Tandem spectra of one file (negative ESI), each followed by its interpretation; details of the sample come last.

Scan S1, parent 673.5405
93.9480   2
281.2484   9 (C18H33O2-)
299.2593   12 (C18H35O3-)
371.0674   3
373.2744   16 (C24H37O3-)
489.8159   2
673.5408   100 (C42H73O6- (precursor))
Interpretation: Ion formula probably C42H73O6-. RT 15.4 min. Collision energy 30.

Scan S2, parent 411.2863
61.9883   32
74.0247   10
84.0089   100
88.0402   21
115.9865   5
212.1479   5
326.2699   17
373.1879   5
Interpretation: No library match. Ranked ion formulas (unconfirmed): C22H39N2O5-, score 0.85. Under C22H39N2O5-: assigned ions: 326.2699 C19H36NO3-, 88.0402 C3H6NO2-, 84.0089 C3H2NO2-, 74.0247 C2H4NO2-. RT 14.7 min. Collision energy 30.

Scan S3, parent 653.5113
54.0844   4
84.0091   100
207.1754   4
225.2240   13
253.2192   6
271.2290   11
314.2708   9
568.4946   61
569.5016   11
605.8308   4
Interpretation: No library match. Ranked ion formulas (unconfirmed): C37H69N2O7-, score 0.50. RT 17.8 min. Collision energy 30.

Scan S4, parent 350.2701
67.8858   10
88.0403   100 (C3H6NO2-)
350.2703   54 (C21H36NO3- (precursor))
Interpretation: Likely the lipid FA 18:2 amide of alanine (C21H37NO3, [M-H]-). RT 14.3 min. Collision energy 30.

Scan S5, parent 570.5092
225.2222   32 (C15H29O-)
253.2169   8 (C16H29O2-)
255.2330   7 (C16H31O2-)
266.2496   3 (C17H32NO-)
267.2320   7 (C17H31O2-)
270.2434   5 (C16H32NO2-)
271.2275   20 (C16H31O3-)
314.2697   14 (C18H36NO3-)
326.2695   8 (C19H36NO3-)
570.5097   100 (C34H68NO5- (precursor))
Interpretation: Likely the lipid Cer 34:0;O4 (C34H69NO5, [M-H]-). RT 15.3 min. Collision energy 30.

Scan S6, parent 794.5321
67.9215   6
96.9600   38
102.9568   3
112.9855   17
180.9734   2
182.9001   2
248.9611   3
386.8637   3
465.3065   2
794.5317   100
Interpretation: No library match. No confident formula. RT 18.1 min. Collision energy 30.

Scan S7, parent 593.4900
84.0090   100 (C3H2NO2-)
268.3101   6
279.0319   7
432.2361   6
508.4722   9 (C32H62NO3-)
Interpretation: Ion formula probably C35H65N2O5-. This ion alone may not settle the call. RT 15.7 min. Collision energy 30.

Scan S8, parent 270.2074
88.0403   100 (C3H6NO2-)
226.2181   8 (C14H28NO-)
270.2072   31 (C15H28NO3- (precursor))
Interpretation: [M-H]- of C15H29NO3; probably N-Dodecanoyl-N-methylglycine, CCCCCCCCCCCC(=O)N(C)CC(=O)O or a near isomer. Class: Carboxylic acids and derivatives. RT 15.2 min. Collision energy 30.
Chance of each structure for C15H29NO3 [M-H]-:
  N-Dodecanoyl-N-methylglycine, CCCCCCCCCCCC(=O)N(C)CC(=O)O: 0.40
  2-(dodecanoylamino)propanoic acid, CCCCCCCCCCCC(=O)NC(C)C(=O)O: 0.06
  something else: 0.54

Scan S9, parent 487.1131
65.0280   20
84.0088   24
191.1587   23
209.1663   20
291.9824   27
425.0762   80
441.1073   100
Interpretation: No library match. Ranked ion formulas (unconfirmed): C19H24N2O11P-, score 0.48. Losses from the precursor: CH2O2 to 441.1073. RT 14.5 min. Collision energy 30.

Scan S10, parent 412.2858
61.9883   5
74.0246   81 (C2H4NO2-)
82.9022   4
84.0089   17 (C3H2NO2-)
154.1303   4
336.3197   4
343.1023   5
353.7541   4
383.0440   5
412.2852   100 (C26H38NO3- (precursor))
Interpretation: Ion formula probably C26H38NO3-. This scan alone may not settle the call. RT 14.6 min. Collision energy 30.

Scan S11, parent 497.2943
67.9280   13
79.9573   12
95.9520   4
96.9599   69 (HO4S-)
152.9956   7
171.9833   7 (C6H4O4S-•)
269.2488   29 (C17H33O2-)
497.2923   100 (C27H45O6S- (precursor))
Interpretation: C27H45O6S-; most likely C27H46O6S as [M-H]-. No structure assigned. Class: Steroids and steroid derivatives. RT 18.1 min. Collision energy 30.
Chance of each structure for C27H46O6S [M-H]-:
  C=C(C)CCCC(COS(=O)(=O)O)C1CCC2C3CCC4C(O)C(O)CCC4(C)C3CCC12C: 0.14
  CC(C)C(CCC(C)C1CCC2C3C(O)C=C4CC(O)CCC4(C)C3CCC12C)OS(=O)(=O)O (in silico): 0.03
  something else: 0.83

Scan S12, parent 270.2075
88.0404   100 (C3H6NO2-)
226.2180   8 (C14H28NO-)
270.2067   25 (C15H28NO3- (precursor))
Interpretation: Tentatively N-Dodecanoyl-N-methylglycine, CCCCCCCCCCCC(=O)N(C)CC(=O)O or a related isomer (C15H29NO3, [M-H]-). Class: Carboxylic acids and derivatives. RT 16.1 min. Collision energy 30.
Chance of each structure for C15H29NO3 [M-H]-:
  N-Dodecanoyl-N-methylglycine, CCCCCCCCCCCC(=O)N(C)CC(=O)O: 0.48
  2-(dodecanoylamino)propanoic acid, CCCCCCCCCCCC(=O)NC(C)C(=O)O: 0.12
  something else: 0.40

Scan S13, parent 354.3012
88.0403   100 (C3H6NO2-)
310.3118   8 (C20H40NO-)
354.3011   65 (C21H40NO3- (precursor))
Interpretation: Tentatively N-Stearoyl alanine, CCCCCCCCCCCCCCCCCC(=O)NC(C)C(=O)O or a related isomer (C21H41NO3, [M-H]-). Class: Carboxylic acids and derivatives. RT 15.4 min. Collision energy 30.
Chance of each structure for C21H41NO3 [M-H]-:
  N-Stearoyl alanine, CCCCCCCCCCCCCCCCCC(=O)NC(C)C(=O)O: 0.42
  2-[methyl(octadecanoyl)amino]acetic acid, CCCCCCCCCCCCCCCCCC(=O)N(C)CC(=O)O: 0.26
  something else: 0.32

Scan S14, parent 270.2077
88.0403   100 (C3H6NO2-)
99.9255   5
180.9472   5
226.2177   7 (C14H28NO-)
270.2074   38 (C15H28NO3- (precursor))
Interpretation: [M-H]- of C15H29NO3; probably N-Dodecanoyl-N-methylglycine, CCCCCCCCCCCC(=O)N(C)CC(=O)O or a near isomer. Class: Carboxylic acids and derivatives. RT 18.1 min. Collision energy 30.
Chance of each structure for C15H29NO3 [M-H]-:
  N-Dodecanoyl-N-methylglycine, CCCCCCCCCCCC(=O)N(C)CC(=O)O: 0.37
  2-(dodecanoylamino)propanoic acid, CCCCCCCCCCCC(=O)NC(C)C(=O)O: 0.06
  something else: 0.57

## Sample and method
Mass spectrometer: Thermo Scientific Q Exactive Plus
MassIVE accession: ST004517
